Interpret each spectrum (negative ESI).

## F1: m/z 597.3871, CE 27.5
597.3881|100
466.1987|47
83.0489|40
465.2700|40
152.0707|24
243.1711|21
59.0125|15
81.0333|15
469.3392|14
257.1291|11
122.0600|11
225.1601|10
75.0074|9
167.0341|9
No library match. No formula scored well.

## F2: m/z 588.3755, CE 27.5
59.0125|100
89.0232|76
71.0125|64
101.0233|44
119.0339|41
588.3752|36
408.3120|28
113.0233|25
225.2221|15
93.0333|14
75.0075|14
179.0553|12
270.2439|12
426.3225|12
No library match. No formula scored well. Precursor loses C6H10O5 to 426.3225, C6H12O6 to 408.3120.

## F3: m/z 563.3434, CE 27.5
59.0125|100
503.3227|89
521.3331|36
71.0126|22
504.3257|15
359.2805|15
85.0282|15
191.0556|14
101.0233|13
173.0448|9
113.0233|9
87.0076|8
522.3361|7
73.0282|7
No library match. No formula scored well. Precursor loses C2H2O to 521.3331, C2H4O2 to 503.3227.

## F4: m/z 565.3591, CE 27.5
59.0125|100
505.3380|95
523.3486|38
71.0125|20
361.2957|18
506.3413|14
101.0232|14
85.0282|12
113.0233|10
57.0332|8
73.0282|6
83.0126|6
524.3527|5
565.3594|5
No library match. No formula scored well. Precursor loses C2H2O to 523.3486, C2H4O2 to 505.3380.

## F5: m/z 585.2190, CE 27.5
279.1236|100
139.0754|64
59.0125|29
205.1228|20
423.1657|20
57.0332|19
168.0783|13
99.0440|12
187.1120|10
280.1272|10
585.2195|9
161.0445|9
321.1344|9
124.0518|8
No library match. No formula scored well. Precursor loses C6H10O5 to 423.1657. Low-mass fragments fit 168.0783 C7H10N3O2-, 124.0518 C5H6N3O-.

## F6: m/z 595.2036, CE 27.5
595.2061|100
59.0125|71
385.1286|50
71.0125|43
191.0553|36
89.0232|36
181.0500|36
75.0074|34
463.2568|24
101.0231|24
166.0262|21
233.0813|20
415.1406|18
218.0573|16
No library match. No formula scored well. Precursor loses C6H12O6 to 415.1406. Low-mass fragments fit 166.0262 C6H4N3O3-.

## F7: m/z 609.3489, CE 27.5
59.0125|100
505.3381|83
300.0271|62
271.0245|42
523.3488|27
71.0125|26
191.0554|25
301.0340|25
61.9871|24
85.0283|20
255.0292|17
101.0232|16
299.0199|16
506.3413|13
The ion is C29H53O13-.

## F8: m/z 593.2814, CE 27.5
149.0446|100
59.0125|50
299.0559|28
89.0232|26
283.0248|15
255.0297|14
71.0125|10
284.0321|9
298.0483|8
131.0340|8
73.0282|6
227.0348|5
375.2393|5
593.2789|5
Tentative composition C27H45O14-. The call may need more than this one scan.

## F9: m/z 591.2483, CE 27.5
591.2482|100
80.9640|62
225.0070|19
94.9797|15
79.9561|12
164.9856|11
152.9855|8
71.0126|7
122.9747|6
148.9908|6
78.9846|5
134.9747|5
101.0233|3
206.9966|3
Ion C27H43O12S-, likely [M-H]- of C27H44O12S; structure open.

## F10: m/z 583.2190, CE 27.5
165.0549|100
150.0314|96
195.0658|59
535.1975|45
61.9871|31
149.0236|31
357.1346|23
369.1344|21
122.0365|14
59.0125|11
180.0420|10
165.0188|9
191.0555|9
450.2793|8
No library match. No formula scored well. Low-mass fragments fit 150.0314 C6H4N3O2-, 122.0365 C5H4N3O-.

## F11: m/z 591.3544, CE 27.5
591.3544|100 <C33H51O9- (precursor)>
197.1177|95 <C11H17O3->
179.1071|33 <C11H15O2->
293.2124|33 <C18H29O3->
315.1449|22 <C15H23O7->
241.1082|14 <C12H17O5->
161.0962|12
297.1348|11 <C15H21O6->
69.0332|11
59.0125|10
223.1338|7 <C13H19O3->
151.1120|7 <C10H15O->
195.1382|7
198.1213|7
Ion C33H51O9-, likely [M-H]- of C33H52O9; structure open.

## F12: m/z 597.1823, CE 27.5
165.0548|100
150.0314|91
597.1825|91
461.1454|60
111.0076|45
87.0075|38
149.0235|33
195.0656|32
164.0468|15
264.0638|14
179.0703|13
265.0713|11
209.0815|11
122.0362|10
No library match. No formula scored well. Low-mass fragments fit 150.0314 C6H4N3O2-, 122.0362 C5H4N3O-.

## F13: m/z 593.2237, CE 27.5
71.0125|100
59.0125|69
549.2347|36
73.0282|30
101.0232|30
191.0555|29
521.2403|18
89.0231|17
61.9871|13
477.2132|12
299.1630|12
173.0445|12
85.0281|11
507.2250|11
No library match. No formula scored well. Precursor loses CO2 to 549.2347, C3H2O3 to 507.2250.

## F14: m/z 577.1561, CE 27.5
283.0247|100
298.0481|85 <C16H10O6-•>
577.1558|76 <C27H29O14- (precursor)>
255.0297|45
299.0551|32
284.0302|16
227.0345|7 <C13H7O4->
191.0553|5 <C7H11O6->
256.0344|5
59.0125|5
173.0450|3
87.0074|3
93.0333|2
300.0591|2
Ion C27H29O14-, likely [M-H]- of C27H30O14; structure open. Likely class: Flavonoids.
Possible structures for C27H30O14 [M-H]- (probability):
  COc1cc(O)c2c(=O)c(OC3OC(CO)C(O)C3OC3OC(C)C(O)C(O)C3O)c(-c3ccc(O)cc3)oc2c1 10%
  COc1cc(O)c2c(=O)c(OC3OCC(O)C(O)C3OC3OC(C)C(O)C(O)C3O)c(-c3ccc(O)cc3)oc2c1 5%
  other 85%

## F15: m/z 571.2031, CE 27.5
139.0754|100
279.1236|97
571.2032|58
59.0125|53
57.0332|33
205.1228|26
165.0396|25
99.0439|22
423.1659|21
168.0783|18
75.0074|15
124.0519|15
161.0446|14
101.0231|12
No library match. No formula scored well. Low-mass fragments fit 168.0783 C7H10N3O2-, 124.0519 C5H6N3O-.

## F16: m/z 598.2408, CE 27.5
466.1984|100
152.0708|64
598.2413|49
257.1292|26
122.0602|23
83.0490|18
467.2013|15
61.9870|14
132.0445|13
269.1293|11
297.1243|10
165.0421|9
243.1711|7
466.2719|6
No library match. No formula scored well. Precursor loses C5H8O4 to 466.1984. Low-mass fragments fit 165.0421 C6H5N4O2-.

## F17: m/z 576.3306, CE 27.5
277.2171|100 <C18H29O2->
502.2939|29 <C25H45NO7P->
59.0125|19
278.2206|10
78.9577|7
503.2974|5
242.0795|4
Ion C28H51NO9P-, likely [M+CH3COO]- of C26H48NO7P; structure open. Likely class: Glycerophospholipids.

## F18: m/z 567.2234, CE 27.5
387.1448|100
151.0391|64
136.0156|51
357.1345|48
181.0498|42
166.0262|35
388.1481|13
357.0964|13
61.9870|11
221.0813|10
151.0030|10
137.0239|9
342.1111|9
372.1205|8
The ion is C31H35O10-.

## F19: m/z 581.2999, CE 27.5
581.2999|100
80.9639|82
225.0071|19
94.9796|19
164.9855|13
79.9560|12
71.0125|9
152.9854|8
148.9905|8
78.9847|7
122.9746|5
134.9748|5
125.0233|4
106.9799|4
Tentative composition C27H49O11S-. The call may need more than this one scan.

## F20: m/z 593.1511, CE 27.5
284.0325|100 <C15H8O6-•>
255.0297|95
593.1509|85 <C27H29O15- (precursor)>
227.0345|53 <C13H7O4->
285.0384|18
256.0343|10
228.0379|4
151.0029|3
211.0389|2
429.0817|2
107.0127|2
178.9978|2
[M-H]- of C27H30O15; a weak lead is kaempferol-3-O-rutinoside, CC1OC(OCC2OC(Oc3c(-c4ccc(O)cc4)oc4cc(O)cc(O)c4c3=O)C(O)C(O)C2O)C(O)C(O)C1O or something close to it. Likely class: Flavonoids.
Possible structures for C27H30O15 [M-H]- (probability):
  kaempferol-3-O-rutinoside, CC1OC(OCC2OC(Oc3c(-c4ccc(O)cc4)oc4cc(O)cc(O)c4c3=O)C(O)C(O)C2O)C(O)C(O)C1O 66%
  Kaempferol-3-O-glucoside-3''-rhamnoside, CC1OC(OC2C(O)C(CO)OC(Oc3c(-c4ccc(O)cc4)oc4cc(O)cc(O)c4c3=O)C2O)C(O)C(O)C1O 3%
  Kaempferol-7-O-neohesperidoside, CC1OC(OC2C(Oc3c(-c4ccc(O)cc4)oc4cc(O)cc(O)c4c3=O)OC(CO)C(O)C2O)C(O)C(O)C1O 3%
  other 28%

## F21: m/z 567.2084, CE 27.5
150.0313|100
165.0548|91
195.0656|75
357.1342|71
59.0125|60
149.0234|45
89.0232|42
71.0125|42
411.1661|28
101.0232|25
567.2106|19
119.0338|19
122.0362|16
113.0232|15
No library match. No formula scored well. Low-mass fragments fit 150.0313 C6H4N3O2-, 122.0362 C5H4N3O-.

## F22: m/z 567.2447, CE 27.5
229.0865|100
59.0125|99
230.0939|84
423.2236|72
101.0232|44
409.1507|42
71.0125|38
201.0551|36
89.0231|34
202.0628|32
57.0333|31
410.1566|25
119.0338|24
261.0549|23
The ion is C28H39O12-.

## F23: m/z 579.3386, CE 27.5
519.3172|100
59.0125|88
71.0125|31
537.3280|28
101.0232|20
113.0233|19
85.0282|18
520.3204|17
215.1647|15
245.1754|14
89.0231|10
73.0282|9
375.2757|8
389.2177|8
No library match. No formula scored well. Precursor loses C2H2O to 537.3280, C2H4O2 to 519.3172.

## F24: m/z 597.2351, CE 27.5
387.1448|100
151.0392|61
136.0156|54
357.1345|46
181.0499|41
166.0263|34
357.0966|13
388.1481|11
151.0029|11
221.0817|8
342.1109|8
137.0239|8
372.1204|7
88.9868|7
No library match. Formula candidates: C33H33N4O7-, score 0.16. Low-mass fragments fit 166.0263 C6H4N3O3-.

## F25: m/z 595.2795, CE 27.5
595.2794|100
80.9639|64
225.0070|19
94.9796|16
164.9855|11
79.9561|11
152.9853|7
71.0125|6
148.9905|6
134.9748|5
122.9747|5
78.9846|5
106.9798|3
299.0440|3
Tentative composition C27H47O12S-. The call may need more than this one scan.

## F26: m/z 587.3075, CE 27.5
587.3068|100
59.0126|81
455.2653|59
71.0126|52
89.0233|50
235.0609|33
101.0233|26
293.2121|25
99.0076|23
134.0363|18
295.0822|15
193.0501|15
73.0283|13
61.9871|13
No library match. No formula scored well. Precursor loses C5H8O4 to 455.2653.

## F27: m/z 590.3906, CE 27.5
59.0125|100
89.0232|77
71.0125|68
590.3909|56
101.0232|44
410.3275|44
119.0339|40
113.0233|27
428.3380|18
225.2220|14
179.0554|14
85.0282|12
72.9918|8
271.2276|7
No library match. No formula scored well. Precursor loses C6H10O5 to 428.3380, C6H12O6 to 410.3275.

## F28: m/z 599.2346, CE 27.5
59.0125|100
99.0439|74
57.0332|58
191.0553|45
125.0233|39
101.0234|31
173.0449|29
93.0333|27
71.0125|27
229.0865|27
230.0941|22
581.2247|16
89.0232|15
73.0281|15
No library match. No formula scored well. Precursor loses H2O to 581.2247.

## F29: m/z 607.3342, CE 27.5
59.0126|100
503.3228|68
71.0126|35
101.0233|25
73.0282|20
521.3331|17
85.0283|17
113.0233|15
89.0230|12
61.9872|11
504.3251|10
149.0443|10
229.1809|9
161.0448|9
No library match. Formula candidates: C30H47N4O9-, score 0.12.

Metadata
Organism listed for the study: Liriodendron chinense
MS platform: Q Exactive
Project: Reference metabolome of Liriodendron chinense, several tissues, redundant spectra removed
